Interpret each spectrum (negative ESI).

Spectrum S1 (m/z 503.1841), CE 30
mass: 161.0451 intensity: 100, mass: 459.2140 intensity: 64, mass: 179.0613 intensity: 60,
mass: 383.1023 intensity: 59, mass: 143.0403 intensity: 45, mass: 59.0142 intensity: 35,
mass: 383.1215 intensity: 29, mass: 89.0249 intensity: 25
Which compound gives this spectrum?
By mass alone: 89.0249 C3H5O3-, 59.0142 C2H3O2-. Often a marker: 89.0249 (lactate); isomers are possible. Ranked ion formulas (unconfirmed): C25H31N2O7S- (score 0.19, explains 100%). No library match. Retention time: 8.1 min.

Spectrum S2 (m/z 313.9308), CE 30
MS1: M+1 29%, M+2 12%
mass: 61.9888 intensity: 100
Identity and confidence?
Reads as inorganic or metal-containing ion. (p = 0.80). Retention time: 8.1 min.

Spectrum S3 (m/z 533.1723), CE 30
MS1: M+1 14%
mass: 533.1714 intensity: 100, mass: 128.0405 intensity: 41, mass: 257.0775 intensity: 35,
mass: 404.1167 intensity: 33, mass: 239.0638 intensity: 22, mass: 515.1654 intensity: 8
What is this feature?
Ion C20H29N4O13-, likely [M-H]- of C20H30N4O13; structure open. (p = 0.74). Retention time: 8.1 min.
Annotated peaks: 533.1714 C20H29N4O13- (precursor) | 515.1654 C20H27N4O12- loss of H2O | 404.1167 C11H22N3O13- loss of C9H7N | 257.0775 C10H13N2O6- | 239.0638 C5H11N4O7-
Chance of each structure for C20H30N4O13 [M-H]-: NC(CCC(=O)O)C(=O)NC(CCC(=O)O)C(=O)NC(CCC(=O)O)C(=O)NC(CCC(=O)O)C(=O)O (in silico): 10% | NC(CCC(=O)NC(CCC(=O)NC(CCC(=O)O)C(=O)NC(CCC(=O)O)C(=O)O)C(=O)O)C(=O)O: 5% | NC(CCC(=O)O)C(=O)NC(CCC(=O)NC(CCC(=O)NC(CCC(=O)O)C(=O)O)C(=O)O)C(=O)O: 4% | not listed: 81%

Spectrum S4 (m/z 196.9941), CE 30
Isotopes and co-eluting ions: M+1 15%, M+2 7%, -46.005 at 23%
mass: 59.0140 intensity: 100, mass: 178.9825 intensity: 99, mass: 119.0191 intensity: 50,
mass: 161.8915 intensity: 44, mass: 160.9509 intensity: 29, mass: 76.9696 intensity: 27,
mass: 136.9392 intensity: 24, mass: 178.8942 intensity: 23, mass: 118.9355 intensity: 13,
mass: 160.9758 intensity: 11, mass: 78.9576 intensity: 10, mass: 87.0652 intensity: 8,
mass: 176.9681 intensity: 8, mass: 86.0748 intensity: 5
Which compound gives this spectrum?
Reads as inorganic or metal-containing ion. (p = 0.80). Retention time: 8.1 min.

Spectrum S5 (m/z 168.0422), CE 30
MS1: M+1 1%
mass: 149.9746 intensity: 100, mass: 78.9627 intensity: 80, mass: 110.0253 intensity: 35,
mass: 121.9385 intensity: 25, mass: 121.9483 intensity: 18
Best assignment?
Tentative composition C4H11NO4P-. Much of the strong signal is not assigned to this ion. Retention time: 8.1 min.

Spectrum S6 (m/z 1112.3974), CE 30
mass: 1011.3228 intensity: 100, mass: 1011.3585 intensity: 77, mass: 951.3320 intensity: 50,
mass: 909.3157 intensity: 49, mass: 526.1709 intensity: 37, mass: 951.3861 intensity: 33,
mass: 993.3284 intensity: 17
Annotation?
Tentative composition C42H70N3O31-. (p = 0.63). Retention time: 8.3 min.
Annotated peaks: 1011.3228 C37H59N2O30- loss of C5H11NO | 909.3157 C34H57N2O26-

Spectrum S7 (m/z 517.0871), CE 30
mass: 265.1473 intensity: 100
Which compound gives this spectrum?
Ranked ion formulas (unconfirmed): C17H27O14P2- (score 0.15, explains 41%). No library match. Retention time: 8.4 min.

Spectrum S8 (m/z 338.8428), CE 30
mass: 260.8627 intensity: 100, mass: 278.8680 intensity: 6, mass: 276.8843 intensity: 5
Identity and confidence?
Reads as inorganic or metal-containing ion. (p = 0.80) The spectrum may be mixed. Retention time: 8.8 min.

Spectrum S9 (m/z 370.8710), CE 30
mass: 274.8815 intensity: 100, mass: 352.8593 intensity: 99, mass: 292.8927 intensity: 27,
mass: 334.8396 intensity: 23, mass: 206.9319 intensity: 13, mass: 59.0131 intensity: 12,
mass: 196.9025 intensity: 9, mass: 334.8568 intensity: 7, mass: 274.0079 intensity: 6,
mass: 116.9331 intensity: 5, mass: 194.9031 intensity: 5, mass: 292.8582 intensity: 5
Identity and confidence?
Neutral losses: H2O to 352.8593. By mass alone: 59.0131 C2H3O2-. Formula: undetermined. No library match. Retention time: 9.1 min.

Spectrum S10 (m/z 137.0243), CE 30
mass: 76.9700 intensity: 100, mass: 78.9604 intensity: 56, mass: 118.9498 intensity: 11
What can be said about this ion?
Tentative composition C7H5O3-. Much of the strong signal is not assigned to this ion. The spectrum may be mixed. Retention time: 9.3 min.

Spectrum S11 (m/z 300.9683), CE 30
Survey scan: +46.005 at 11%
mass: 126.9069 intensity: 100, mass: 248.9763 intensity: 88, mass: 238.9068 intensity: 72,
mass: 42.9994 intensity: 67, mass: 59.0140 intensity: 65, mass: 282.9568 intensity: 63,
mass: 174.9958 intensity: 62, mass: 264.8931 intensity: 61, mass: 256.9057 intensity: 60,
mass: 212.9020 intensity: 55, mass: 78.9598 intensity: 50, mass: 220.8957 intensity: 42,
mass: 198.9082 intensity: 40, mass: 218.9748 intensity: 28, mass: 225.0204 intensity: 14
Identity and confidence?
Reads as inorganic or metal-containing ion. This scan alone may not settle the call. (p = 0.78). Retention time: 9.7 min.

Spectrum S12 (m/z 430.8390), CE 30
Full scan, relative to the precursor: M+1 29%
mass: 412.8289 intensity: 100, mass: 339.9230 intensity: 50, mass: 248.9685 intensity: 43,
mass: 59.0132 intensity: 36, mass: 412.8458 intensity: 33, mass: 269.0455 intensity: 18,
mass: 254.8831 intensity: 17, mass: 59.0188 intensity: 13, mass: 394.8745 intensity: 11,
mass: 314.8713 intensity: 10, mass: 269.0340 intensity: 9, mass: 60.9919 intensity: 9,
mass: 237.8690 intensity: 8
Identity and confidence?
Neutral losses: H2O to 412.8289. By mass alone: 59.0132 C2H3O2-. Formula: undetermined. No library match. Retention time: 9.7 min.

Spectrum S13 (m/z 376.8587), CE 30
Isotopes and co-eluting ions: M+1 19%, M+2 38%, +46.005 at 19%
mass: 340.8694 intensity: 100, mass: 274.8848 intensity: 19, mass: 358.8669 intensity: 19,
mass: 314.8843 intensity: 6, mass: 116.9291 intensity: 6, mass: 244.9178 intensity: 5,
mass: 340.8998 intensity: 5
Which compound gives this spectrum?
Reads as inorganic or metal-containing ion. (p = 0.80). Retention time: 9.9 min.

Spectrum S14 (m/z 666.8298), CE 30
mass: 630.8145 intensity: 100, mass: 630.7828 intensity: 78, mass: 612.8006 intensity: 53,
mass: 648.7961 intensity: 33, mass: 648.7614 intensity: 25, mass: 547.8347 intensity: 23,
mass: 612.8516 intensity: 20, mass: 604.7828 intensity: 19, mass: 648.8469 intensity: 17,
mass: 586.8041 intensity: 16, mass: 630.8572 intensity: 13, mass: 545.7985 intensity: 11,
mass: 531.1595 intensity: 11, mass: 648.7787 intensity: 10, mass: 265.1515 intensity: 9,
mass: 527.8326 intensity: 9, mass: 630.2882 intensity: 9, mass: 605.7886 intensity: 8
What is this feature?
Neutral losses: HCl to 630.8572, 3 H2O to 612.8006. Formula: undetermined. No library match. Retention time: 10.0 min.

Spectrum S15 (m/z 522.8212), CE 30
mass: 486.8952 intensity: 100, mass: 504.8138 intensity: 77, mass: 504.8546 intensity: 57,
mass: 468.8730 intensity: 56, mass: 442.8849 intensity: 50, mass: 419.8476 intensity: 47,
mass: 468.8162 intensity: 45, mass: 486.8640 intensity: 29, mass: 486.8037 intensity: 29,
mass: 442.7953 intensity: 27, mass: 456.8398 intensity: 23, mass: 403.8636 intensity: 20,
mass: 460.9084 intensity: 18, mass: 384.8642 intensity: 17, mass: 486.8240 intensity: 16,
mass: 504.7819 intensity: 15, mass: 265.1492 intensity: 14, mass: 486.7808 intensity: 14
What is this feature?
Neutral losses: H2O to 504.8138, 2 H2O to 486.8037. Formula: undetermined. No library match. Retention time: 10.0 min.

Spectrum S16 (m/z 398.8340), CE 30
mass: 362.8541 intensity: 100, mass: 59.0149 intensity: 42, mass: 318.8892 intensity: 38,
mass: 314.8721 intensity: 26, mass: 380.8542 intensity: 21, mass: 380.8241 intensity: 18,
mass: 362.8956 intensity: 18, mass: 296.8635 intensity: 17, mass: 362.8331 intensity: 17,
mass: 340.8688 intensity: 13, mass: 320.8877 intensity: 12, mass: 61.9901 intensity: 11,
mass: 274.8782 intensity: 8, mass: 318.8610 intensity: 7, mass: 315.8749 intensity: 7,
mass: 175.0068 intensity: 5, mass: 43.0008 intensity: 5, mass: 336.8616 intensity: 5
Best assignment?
By mass alone: 59.0149 C2H3O2-. Formula: undetermined. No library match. The spectrum may be mixed. Retention time: 10.3 min.

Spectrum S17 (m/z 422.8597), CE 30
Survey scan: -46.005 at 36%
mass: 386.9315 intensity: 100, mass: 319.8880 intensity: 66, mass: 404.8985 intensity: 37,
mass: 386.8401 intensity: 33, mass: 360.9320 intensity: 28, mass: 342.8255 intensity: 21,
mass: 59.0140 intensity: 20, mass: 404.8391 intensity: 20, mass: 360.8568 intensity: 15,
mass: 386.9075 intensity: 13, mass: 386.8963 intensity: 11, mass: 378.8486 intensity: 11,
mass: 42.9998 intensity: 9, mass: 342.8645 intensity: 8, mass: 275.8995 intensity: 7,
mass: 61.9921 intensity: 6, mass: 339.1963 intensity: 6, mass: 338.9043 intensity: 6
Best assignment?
Neutral losses: 2 H2O to 386.8401. By mass alone: 59.0140 C2H3O2-. Formula: undetermined. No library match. Retention time: 10.3 min.

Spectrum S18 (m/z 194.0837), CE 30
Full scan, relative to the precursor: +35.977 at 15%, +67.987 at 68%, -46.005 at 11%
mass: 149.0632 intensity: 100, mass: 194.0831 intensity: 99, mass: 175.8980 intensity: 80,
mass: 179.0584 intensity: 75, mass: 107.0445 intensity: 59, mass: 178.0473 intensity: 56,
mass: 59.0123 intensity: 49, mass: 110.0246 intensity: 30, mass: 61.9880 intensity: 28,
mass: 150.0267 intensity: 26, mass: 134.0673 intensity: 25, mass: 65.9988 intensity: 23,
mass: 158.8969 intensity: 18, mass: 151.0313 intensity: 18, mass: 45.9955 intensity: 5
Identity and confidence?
Neutral losses: CH3NO to 149.0632. By mass alone: 110.0246 C5H4NO2-. Formula: undetermined. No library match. Retention time: 10.5 min.

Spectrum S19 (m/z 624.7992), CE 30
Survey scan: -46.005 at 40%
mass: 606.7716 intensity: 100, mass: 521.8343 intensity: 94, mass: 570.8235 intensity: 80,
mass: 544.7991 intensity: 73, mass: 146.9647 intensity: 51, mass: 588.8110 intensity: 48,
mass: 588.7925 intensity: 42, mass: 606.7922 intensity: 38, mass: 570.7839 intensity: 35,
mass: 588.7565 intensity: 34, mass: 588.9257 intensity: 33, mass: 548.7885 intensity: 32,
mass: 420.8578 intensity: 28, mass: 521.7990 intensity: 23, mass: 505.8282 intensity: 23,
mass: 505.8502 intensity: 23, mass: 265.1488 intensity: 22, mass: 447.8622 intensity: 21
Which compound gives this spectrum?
Neutral losses: H2O to 606.7922. Formula: undetermined. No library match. Retention time: 10.5 min.

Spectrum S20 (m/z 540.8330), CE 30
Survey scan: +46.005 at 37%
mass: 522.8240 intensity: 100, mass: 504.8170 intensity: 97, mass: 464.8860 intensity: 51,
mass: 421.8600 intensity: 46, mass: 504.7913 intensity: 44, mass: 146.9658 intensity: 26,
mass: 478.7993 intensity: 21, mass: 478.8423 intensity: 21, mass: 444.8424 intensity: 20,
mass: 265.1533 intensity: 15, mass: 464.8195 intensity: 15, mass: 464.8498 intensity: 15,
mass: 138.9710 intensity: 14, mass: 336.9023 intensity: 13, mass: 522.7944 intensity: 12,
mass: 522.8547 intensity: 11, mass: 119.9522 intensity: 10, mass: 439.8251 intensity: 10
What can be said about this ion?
Reads as inorganic or metal-containing ion. (p = 0.80). Retention time: 10.7 min.

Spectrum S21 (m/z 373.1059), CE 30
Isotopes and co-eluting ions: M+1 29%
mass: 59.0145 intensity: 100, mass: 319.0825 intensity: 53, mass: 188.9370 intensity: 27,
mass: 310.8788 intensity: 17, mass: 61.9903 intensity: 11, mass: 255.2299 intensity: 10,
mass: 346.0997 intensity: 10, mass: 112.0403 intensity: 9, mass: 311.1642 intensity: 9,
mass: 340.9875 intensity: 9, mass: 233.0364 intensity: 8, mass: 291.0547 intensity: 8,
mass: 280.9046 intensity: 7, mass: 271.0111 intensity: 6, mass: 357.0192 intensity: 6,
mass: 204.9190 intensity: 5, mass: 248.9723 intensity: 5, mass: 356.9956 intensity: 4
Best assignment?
By mass alone: 112.0403 C5H6NO2-, 59.0145 C2H3O2-. Formula: undetermined. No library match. Retention time: 10.8 min.

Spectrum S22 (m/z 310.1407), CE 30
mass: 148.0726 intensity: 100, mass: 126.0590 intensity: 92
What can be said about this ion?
Tentative composition C14H20N3O5-. This scan alone may not settle the call. (p = 0.73). Retention time: 11.0 min.
Annotated peaks: 148.0726 C4H10N3O3- loss of C10H10O2

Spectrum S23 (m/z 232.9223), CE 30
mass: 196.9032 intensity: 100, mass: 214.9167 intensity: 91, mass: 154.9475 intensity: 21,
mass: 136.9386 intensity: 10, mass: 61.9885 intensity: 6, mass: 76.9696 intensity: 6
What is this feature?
Reads as inorganic or metal-containing ion. (p = 0.80) The spectrum may be mixed. Retention time: 11.1 min.

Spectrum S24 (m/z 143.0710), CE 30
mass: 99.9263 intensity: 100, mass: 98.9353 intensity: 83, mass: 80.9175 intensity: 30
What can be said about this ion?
The ion is C7H11O3-. Much of the strong signal is not assigned to this ion. The spectrum may be mixed. Retention time: 11.1 min.

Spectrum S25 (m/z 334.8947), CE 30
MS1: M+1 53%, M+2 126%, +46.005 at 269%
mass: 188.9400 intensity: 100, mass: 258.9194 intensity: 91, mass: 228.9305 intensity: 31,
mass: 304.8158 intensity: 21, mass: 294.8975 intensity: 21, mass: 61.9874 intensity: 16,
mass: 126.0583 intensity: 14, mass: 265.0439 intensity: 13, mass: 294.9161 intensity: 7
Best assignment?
Reads as inorganic or metal-containing ion. (p = 0.80). Retention time: 11.1 min.

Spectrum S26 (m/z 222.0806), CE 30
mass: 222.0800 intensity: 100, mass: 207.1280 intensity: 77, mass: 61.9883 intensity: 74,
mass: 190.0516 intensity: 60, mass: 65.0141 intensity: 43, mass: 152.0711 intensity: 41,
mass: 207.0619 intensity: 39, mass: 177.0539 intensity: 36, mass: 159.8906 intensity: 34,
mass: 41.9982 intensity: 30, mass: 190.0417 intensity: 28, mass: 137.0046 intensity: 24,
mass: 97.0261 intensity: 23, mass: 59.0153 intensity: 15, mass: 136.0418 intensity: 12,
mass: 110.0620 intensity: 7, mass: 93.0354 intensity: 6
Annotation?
Formula: undetermined. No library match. The spectrum may be mixed. Retention time: 11.5 min.

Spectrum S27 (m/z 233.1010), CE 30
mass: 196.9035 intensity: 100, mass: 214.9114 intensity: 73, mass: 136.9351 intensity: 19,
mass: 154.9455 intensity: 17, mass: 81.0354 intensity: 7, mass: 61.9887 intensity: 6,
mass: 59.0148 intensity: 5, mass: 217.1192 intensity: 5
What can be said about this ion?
By mass alone: 81.0354 C5H5O-. Formula: undetermined. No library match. The spectrum may be mixed. Retention time: 11.9 min.

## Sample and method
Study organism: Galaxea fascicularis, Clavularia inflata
Mass spectrometer: ABI Sciex 6600 TripleTOF
Study design: Two symbiotic corals, the stony coral Galaxea fascicularis and the soft coral Clavularia inflata, were exposed to acute heat stress (33 °C for 72 h) or kept at 27 °C. Whole holobiont metabolomes were compared to identify lineage-specific thermal responses.
Time: 72 h
Material: whole coral holobiont
Treatment: heat stress (33 °C)
Method: HILIC, negative mode
Sample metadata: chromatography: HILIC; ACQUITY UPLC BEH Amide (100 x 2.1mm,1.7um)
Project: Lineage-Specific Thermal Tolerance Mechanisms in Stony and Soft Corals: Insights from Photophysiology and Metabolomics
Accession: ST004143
